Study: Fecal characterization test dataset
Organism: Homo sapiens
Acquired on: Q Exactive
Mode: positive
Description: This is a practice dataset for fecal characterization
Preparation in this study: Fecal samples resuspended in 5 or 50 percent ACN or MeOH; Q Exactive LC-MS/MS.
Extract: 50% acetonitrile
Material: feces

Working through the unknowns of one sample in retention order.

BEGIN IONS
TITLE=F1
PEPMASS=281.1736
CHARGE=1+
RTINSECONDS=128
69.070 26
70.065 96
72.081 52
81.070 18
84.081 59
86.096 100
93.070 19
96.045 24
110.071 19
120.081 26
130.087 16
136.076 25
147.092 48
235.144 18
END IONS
By mass alone: 147.092 C9H11N2+, 130.087 C6H12NO2+, 120.081 C8H10N+, 110.071 C5H8N3+, 93.070 C7H9+, 86.096 C5H12N+, 84.081 C5H10N+, 81.070 C6H9+, 72.081 C4H10N+, 70.065 C4H8N+, 69.070 C5H9+. Possible markers: 120.081 (phenylalanine immonium), 110.071 (histidine immonium), 86.096 (leucine or isoleucine immonium).

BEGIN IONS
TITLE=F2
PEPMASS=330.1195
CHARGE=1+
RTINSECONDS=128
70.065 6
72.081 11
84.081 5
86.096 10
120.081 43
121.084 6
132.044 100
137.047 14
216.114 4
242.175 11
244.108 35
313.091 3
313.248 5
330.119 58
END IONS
By mass alone: 120.081 C8H10N+, 86.096 C5H12N+, 72.081 C4H10N+, 70.065 C4H8N+. Possible markers: 120.081 (phenylalanine immonium).

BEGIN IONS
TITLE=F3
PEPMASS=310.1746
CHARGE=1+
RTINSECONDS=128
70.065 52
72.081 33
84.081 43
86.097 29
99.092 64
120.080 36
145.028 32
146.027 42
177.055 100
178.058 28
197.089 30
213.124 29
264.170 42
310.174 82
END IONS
Ion C13H25N3NaO4+, likely [M+Na]+ of C13H25N3O4; structure open. Estimated probability 0.72.
Peak formulas, by exact mass: 310.174: precursor; 213.124: C10H17N2O3+ (C3H8NNaO lost); 197.089: C7H14N2NaO3+; 145.028: C9H5O2+; 120.080: C8H10N+; 99.092: C5H11N2+; 86.097: C5H12N+; 84.081: C5H10N+; 72.081: C4H10N+; 70.065: C4H8N+

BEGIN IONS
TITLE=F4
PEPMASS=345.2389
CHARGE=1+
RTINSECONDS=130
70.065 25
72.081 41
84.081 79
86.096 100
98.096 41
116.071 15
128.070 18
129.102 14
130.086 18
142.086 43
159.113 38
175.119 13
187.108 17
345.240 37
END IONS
By mass alone: 159.113 C7H15N2O2+, 142.086 C7H12NO2+, 130.086 C6H12NO2+, 129.102 C6H13N2O+, 128.070 C6H10NO2+, 116.071 C5H10NO2+, 98.096 C6H12N+, 86.096 C5H12N+, 84.081 C5H10N+, 72.081 C4H10N+, 70.065 C4H8N+. Possible markers: 86.096 (leucine or isoleucine immonium), 84.081 (lysine or pipecolate immonium), 70.065 (proline immonium). Candidate ion formulas, none certain: C17H33N2O5+ 0.13.

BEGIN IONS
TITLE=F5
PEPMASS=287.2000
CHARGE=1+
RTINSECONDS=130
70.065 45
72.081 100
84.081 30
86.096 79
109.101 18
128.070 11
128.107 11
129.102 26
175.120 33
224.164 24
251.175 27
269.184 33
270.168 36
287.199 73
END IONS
By mass alone: 109.101 C8H13+, 86.096 C5H12N+, 84.081 C5H10N+, 72.081 C4H10N+, 70.065 C4H8N+. Possible markers: 86.096 (leucine or isoleucine immonium), 84.081 (lysine or pipecolate immonium), 70.065 (proline immonium).

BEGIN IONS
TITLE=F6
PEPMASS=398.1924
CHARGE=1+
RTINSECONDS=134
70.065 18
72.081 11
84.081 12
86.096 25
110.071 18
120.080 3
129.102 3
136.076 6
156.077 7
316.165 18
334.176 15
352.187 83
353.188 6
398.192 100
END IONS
Ion formula probably C18H28N3O7+. This scan alone may not settle the call. Estimated probability 0.71.
Peak formulas, by exact mass: 398.192: precursor; 352.187: C17H26N3O5+ (CH2O2 lost); 334.176: C17H24N3O4+ (CH2O2 + H2O lost); 316.165: C17H22N3O3+ (CH6O4 lost); 156.077: C6H10N3O2+; 136.076: C8H10NO+; 110.071: C5H8N3+; 86.096: C5H12N+; 84.081: C5H10N+; 72.081: C4H10N+; 70.065: C4H8N+

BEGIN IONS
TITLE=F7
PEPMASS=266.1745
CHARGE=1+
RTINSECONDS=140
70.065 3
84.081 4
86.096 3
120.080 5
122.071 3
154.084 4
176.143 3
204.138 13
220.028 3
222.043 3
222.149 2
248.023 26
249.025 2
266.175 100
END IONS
Ion formula probably C15H24NO3+. This spectrum alone may not be enough to confirm it.

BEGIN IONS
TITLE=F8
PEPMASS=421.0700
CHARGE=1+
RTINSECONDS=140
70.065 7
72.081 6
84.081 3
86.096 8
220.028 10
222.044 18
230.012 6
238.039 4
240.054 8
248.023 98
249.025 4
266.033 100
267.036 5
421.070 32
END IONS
By mass alone: 86.096 C5H12N+, 72.081 C4H10N+, 70.065 C4H8N+. Candidate ion formulas, none certain: C18H17N2O8S+ 0.39.

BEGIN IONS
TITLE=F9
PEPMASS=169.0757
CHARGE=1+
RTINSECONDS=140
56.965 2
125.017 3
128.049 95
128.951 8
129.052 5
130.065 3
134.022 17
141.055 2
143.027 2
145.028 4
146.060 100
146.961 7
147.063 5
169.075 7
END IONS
Likely calcium adduct ion: CaC5H13N4+. Estimated probability 0.74.

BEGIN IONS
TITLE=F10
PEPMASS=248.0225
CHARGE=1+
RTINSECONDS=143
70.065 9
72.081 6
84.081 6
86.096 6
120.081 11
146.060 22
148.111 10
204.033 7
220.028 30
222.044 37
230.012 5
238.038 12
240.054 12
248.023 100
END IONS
Likely calcium adduct ion: CaC10H10NO4+. Estimated probability 0.82.

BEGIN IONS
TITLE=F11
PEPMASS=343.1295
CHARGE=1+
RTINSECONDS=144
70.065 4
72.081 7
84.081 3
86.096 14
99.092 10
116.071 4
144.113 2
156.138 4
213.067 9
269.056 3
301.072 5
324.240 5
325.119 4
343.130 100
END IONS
Neutral losses: H2O to 325.119. By mass alone: 144.113 C6H14N3O+, 116.071 C5H10NO2+, 99.092 C5H11N2+, 86.096 C5H12N+, 84.081 C5H10N+, 72.081 C4H10N+, 70.065 C4H8N+. Possible markers: 86.096 (leucine or isoleucine immonium), 84.081 (lysine or pipecolate immonium), 70.065 (proline immonium).

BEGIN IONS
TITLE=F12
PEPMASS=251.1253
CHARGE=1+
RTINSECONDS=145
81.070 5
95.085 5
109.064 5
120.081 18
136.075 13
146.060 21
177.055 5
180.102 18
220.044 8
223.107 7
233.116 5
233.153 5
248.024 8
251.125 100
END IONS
Neutral losses: H2O to 233.116. By mass alone: 120.081 C8H10N+, 109.064 C7H9O+, 95.085 C7H11+, 81.070 C6H9+. Possible markers: 120.081 (phenylalanine immonium).

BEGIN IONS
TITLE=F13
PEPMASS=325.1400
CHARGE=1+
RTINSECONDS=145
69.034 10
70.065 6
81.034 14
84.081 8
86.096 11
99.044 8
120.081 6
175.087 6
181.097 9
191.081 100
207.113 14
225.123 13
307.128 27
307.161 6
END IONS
[M+H]+ of C15H20N2O6, probably Quinoxalinedione + 2Methyl +, Cc1cc2[nH]c(=O)c(=O)n(CC(O)C(O)C(O)CO)c2cc1C. Estimated probability 0.80.
Peak formulas, by exact mass: 307.128: C15H19N2O5+ (H2O lost); 225.123: C11H17N2O3+; 207.113: C11H15N2O2+; 191.081: C10H11N2O2+; 181.097: C9H13N2O2+; 175.087: C10H11N2O+; 120.081: C8H10N+; 99.044: C5H7O2+; 86.096: C5H12N+; 84.081: C5H10N+; 81.034: C5H5O+; 70.065: C4H8N+; 69.034: C4H5O+
Structure candidates for C15H20N2O6 [M+H]+, most likely first: Quinoxalinedione + 2Methyl +, Cc1cc2[nH]c(=O)c(=O)n(CC(O)C(O)C(O)CO)c2cc1C: 80%; other: 20%

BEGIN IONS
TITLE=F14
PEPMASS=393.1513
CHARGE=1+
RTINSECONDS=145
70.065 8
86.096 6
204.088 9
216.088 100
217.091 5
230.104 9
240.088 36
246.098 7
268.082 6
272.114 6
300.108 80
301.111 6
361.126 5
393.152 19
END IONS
[M+H]+ of C16H20N6O6; best candidate, uncertain: COC(=O)NC(C(=O)OC)C(O)Cc1c(C)nc2n(C)c3nc[nH]c3c(=O)n12. Likely class: Carboxylic acids and derivatives. Estimated probability 0.67.
Peak formulas, by exact mass: 393.152: precursor; 361.126: C15H17N6O5+ (CH4O lost); 300.108: C14H14N5O3+ (C2H7NO3 lost); 246.098: C11H12N5O2+; 240.088: C12H10N5O+; 230.104: C11H12N5O+; 216.088: C10H10N5O+; 204.088: C9H10N5O+; 86.096: C5H12N+; 70.065: C4H8N+
Structure candidates for C16H20N6O6 [M+H]+, most likely first: COC(=O)NC(C(=O)OC)C(O)Cc1c(C)nc2n(C)c3nc[nH]c3c(=O)n12: 67%; COC(=O)NC(CC(O)c1c(C)nc2n(C)c3nc[nH]c3c(=O)n12)C(=O)OC (in silico): 3%; other: 30%

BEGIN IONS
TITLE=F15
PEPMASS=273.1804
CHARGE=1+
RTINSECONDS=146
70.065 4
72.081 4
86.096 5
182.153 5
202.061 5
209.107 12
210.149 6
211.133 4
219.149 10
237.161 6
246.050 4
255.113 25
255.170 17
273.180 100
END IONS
Ion formula probably C13H25N2O4+. This scan alone may not settle the call. Estimated probability 0.76.
Peak formulas, by exact mass: 273.180: precursor; 255.170: C13H23N2O3+ (H2O lost); 219.149: C13H19N2O+ (3 H2O lost); 211.133: C12H19O3+ (CH6N2O lost); 210.149: C12H20NO2+ (CH5NO2 lost); 182.153: C11H20NO+ (C2H5NO3 lost); 86.096: C5H12N+; 72.081: C4H10N+; 70.065: C4H8N+
